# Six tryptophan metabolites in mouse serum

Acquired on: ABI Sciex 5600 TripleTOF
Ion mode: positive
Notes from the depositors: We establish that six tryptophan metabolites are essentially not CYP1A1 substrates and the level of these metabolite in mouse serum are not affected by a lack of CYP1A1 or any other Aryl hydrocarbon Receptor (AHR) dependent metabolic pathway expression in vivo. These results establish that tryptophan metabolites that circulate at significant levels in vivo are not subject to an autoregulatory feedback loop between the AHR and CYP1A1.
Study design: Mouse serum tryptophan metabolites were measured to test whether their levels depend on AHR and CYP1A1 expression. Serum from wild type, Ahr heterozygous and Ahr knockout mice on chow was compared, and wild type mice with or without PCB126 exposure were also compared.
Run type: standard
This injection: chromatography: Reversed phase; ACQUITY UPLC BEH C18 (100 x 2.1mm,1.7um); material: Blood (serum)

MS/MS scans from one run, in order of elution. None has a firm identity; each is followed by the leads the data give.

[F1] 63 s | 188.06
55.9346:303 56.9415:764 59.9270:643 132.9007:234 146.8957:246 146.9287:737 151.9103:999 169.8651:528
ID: Reads as inorganic or metal-containing ion. This scan alone may not settle the call. Confidence 0.78.

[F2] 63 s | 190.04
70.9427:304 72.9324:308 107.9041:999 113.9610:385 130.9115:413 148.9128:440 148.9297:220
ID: Reads as inorganic or metal-containing ion. Confidence 0.80.

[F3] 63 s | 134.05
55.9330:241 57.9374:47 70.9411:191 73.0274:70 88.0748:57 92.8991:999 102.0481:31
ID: Reads as inorganic or metal-containing ion. Confidence 0.80.

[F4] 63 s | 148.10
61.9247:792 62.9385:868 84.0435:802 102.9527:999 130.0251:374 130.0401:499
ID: Reads as inorganic or metal-containing ion. This scan alone may not settle the call. Confidence 0.78.

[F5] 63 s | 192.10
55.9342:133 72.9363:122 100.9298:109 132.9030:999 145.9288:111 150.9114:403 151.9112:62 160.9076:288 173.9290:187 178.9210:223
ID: Reads as inorganic or metal-containing ion. Confidence 0.80.

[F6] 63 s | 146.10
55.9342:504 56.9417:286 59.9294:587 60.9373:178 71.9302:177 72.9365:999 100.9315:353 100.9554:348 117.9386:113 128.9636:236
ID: Reads as inorganic or metal-containing ion. Confidence 0.80.

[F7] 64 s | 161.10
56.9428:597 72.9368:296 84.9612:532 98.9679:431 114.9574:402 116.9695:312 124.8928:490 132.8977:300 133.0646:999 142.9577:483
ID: Reads as inorganic or metal-containing ion. Confidence 0.80.

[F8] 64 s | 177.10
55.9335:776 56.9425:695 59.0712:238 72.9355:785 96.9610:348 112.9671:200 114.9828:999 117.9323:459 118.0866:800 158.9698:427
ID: Reads as inorganic or metal-containing ion. This scan alone may not settle the call. Confidence 0.78.

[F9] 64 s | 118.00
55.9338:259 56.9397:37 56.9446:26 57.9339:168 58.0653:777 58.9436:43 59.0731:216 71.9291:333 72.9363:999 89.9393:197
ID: Reads as inorganic or metal-containing ion. Confidence 0.80.

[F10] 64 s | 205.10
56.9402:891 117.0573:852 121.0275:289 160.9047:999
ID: Reads as inorganic or metal-containing ion. This scan alone may not settle the call. Confidence 0.78.

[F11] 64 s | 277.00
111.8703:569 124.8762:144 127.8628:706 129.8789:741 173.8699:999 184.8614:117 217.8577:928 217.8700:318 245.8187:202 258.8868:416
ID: Reads as inorganic or metal-containing ion. Confidence 0.80.

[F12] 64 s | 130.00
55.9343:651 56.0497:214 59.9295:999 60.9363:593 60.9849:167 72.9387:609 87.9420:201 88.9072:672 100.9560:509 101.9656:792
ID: Reads as inorganic or metal-containing ion. Confidence 0.80.

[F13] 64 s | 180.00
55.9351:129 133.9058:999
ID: Reads as inorganic or metal-containing ion. This scan alone may not settle the call. Confidence 0.78.

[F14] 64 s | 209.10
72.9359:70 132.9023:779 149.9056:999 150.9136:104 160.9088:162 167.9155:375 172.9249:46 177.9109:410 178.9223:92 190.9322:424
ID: Reads as inorganic or metal-containing ion. Confidence 0.80.

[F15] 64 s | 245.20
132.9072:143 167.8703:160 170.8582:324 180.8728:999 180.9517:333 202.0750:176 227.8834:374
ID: Reads as inorganic or metal-containing ion. This scan alone may not settle the call. Confidence 0.78.
